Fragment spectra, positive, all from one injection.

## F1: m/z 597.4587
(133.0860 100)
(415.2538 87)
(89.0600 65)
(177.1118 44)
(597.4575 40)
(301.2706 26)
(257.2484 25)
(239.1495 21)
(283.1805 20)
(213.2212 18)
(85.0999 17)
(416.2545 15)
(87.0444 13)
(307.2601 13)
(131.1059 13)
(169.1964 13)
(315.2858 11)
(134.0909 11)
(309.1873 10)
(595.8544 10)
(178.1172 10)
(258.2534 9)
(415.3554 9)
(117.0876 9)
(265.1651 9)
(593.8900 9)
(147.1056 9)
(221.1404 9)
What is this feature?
Likely formula C31H64O10 ([M+H]+, ion C31H65O10+). This scan alone may not settle the call. tR 6.6 min.
Possible structures for C31H64O10 [M+H]+ (probability): CCCCCCCCCCCCCOCCOCCOCCOCCOCCOCCOCCOCCOCCO: 0.18; something else: 0.82

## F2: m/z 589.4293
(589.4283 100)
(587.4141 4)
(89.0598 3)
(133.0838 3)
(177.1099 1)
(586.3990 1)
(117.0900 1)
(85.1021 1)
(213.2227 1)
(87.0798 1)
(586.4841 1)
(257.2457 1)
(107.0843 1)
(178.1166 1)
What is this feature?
Tentative composition C30H62NaO9+. This scan alone may not settle the call. tR 6.6 min.

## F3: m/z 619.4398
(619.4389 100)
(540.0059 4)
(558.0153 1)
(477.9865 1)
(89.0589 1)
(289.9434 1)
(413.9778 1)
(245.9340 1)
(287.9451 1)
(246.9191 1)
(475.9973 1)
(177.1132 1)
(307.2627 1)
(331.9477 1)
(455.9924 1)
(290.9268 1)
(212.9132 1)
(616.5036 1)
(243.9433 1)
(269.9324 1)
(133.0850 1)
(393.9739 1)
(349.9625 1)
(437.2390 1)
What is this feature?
Ion formula C31H64NaO10+; adduct and structure open. Another ion of the same compound would help confirm this. tR 6.6 min.

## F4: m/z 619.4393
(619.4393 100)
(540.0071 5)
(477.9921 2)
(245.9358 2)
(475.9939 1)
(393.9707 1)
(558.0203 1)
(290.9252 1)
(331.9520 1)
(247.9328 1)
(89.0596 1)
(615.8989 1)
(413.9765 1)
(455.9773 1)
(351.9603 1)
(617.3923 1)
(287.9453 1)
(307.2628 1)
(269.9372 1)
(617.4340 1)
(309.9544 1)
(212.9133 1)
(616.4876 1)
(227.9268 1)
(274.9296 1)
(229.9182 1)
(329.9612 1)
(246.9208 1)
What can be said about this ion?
Ion formula C31H64NaO10+; adduct and structure open. Another ion of the same compound would help confirm this. tR 6.7 min.

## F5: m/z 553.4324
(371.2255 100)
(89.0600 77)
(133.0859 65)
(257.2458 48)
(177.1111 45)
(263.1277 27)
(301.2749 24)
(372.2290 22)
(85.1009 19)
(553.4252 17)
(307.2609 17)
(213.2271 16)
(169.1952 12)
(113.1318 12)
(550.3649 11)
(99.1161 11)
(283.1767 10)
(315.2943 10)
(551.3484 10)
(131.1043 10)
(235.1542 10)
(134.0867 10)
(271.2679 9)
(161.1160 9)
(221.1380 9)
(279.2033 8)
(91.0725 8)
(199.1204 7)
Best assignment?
Likely formula C29H60O9 ([M+H]+, ion C29H61O9+). tR 6.7 min.

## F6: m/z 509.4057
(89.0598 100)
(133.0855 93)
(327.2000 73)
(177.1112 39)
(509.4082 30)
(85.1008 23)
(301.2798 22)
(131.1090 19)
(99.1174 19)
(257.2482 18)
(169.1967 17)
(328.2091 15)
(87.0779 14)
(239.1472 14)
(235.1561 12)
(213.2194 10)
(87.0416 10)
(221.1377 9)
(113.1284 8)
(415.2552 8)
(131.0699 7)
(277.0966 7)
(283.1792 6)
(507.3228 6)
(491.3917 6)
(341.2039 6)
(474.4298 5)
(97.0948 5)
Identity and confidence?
Likely formula C27H56O8 ([M+H]+, ion C27H57O8+). tR 6.7 min.
Possible structures for C27H56O8 [M+H]+ (probability): CCCCCCCCCCCCCOCCOCCOCCOCCOCCOCCOCCO: 0.26; CC(C)CCCCCCCCCCOCCOCCOCCOCCOCCOCCOCCO: 0.11; something else: 0.63

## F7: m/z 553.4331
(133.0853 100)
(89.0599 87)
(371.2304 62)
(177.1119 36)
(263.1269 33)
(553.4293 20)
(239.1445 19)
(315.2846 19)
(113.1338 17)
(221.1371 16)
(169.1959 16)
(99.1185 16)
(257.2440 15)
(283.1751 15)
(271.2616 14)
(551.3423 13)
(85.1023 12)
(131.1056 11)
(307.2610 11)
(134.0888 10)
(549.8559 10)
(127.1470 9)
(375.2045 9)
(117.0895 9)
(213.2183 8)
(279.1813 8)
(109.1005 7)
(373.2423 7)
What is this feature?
Tentative composition C29H61O9+. This scan alone may not settle the call. tR 6.7 min.

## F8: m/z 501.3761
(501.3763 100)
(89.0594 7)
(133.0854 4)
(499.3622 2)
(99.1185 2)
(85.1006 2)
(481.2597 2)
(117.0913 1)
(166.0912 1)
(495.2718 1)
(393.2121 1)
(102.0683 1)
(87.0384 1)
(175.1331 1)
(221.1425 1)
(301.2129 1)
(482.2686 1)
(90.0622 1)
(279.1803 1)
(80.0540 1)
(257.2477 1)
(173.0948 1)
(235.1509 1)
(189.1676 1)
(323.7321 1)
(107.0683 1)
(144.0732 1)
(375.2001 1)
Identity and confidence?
Tentative composition C26H54NaO7+. This scan alone may not settle the call. tR 6.7 min.
Possible structures for C26H54O7 [M+Na]+ (probability): 3,6,9,12,15,18-Hexaoxadotriacontan-1-ol, CCCCCCCCCCCCCCOCCOCCOCCOCCOCCOCCO: 0.19; something else: 0.81

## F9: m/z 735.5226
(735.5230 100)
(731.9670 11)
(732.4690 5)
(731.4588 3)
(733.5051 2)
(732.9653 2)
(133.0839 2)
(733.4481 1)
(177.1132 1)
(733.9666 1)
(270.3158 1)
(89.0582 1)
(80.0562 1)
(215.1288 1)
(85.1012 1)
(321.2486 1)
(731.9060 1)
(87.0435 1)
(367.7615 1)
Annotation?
Tentative composition C37H76NaO12+. Another ion of the same compound would help confirm this. tR 6.7 min.

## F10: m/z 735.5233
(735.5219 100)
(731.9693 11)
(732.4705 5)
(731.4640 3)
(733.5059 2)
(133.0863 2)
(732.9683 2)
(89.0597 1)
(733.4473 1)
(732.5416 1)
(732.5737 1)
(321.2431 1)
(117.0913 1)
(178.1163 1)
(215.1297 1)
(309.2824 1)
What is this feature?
Tentative composition C37H76NaO12+. Another ion of the same compound would help confirm this. tR 6.8 min.

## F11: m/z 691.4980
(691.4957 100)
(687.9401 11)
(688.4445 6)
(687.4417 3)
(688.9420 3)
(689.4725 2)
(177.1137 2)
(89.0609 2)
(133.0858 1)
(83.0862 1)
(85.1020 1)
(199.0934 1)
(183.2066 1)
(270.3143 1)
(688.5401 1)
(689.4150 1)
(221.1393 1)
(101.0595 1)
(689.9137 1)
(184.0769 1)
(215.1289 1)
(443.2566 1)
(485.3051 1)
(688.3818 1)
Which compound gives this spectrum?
Fragments with one fitting formula: 101.0595 C5H9O2+. No formula scored well. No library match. tR 6.8 min.

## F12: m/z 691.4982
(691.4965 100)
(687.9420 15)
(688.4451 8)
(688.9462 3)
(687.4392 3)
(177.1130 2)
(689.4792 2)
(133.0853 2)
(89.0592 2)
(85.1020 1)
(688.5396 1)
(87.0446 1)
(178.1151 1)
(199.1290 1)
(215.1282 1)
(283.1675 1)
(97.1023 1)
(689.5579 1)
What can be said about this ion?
Fragments with one fitting formula: 89.0592 C4H9O2+. No formula scored well. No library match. tR 6.8 min.

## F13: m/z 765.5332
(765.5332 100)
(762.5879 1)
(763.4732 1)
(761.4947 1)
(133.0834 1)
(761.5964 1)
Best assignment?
Tentative composition C38H78NaO13+. Another ion of the same compound would help confirm this. tR 6.8 min.

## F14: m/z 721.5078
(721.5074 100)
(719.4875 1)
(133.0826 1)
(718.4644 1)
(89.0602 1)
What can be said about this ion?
Tentative composition C36H74NaO12+. Another ion of the same compound would help confirm this. tR 6.8 min.

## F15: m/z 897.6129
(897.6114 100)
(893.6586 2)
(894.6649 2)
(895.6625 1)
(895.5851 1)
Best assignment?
Tentative composition C44H90NaO16+. Another ion of the same compound would help confirm this. tR 6.8 min.

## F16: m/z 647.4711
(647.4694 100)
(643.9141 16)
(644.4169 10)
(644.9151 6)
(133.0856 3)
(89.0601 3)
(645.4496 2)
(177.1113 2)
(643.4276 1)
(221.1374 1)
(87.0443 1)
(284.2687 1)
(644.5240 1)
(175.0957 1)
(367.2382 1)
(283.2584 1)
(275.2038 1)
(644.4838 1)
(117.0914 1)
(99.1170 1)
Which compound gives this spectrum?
Fragments with one fitting formula: 89.0601 C4H9O2+. Often a marker: 89.0601 (polyethylene glycol unit); isomers are possible. No formula scored well. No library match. tR 6.8 min.

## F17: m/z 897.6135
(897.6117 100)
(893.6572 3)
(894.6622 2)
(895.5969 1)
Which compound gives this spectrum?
Tentative composition C44H90NaO16+. Another ion of the same compound would help confirm this. tR 6.8 min.

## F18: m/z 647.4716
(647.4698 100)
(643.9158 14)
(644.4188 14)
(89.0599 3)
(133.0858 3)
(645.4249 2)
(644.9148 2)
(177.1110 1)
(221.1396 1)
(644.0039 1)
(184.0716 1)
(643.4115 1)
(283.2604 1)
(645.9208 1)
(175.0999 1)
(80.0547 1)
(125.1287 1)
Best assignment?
Fragments with one fitting formula: 89.0599 C4H9O2+. Often a marker: 89.0599 (polyethylene glycol unit); isomers are possible. No formula scored well. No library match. tR 6.8 min.

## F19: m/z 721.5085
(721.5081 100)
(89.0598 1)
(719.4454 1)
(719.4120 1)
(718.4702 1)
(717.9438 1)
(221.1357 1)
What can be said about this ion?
Tentative composition C36H74NaO12+. Another ion of the same compound would help confirm this. tR 6.8 min.
